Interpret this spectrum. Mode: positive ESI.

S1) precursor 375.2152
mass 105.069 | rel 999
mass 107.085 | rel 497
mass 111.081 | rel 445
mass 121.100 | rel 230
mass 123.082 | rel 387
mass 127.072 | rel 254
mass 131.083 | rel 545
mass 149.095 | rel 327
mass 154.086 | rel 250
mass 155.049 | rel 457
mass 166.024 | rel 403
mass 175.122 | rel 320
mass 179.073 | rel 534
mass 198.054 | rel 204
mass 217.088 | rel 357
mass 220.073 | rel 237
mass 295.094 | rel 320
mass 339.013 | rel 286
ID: Best ion formula, uncertain: C22H31O5+. Elutes at 6.1 min.

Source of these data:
Organism or sample type: Oldenlandia diffusa
Mass spectrometer: 6545 Q-TOF LC/MS
Study design: Herbal medicine extract of Oldenlandia diffusa (BHSSC) was prepared with 50% ethanol and profiled by LC-Q-TOF in positive ion mode. Five replicate data-dependent acquisition runs are provided with no comparison groups.
Preparation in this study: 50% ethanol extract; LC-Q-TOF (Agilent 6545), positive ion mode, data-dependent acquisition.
Material: herbal medicine (traditional Chinese medicine) extract
Extract: 50% ethanol
Study: TCM BHSSC 50% EtOH extract Positive ion data
MassIVE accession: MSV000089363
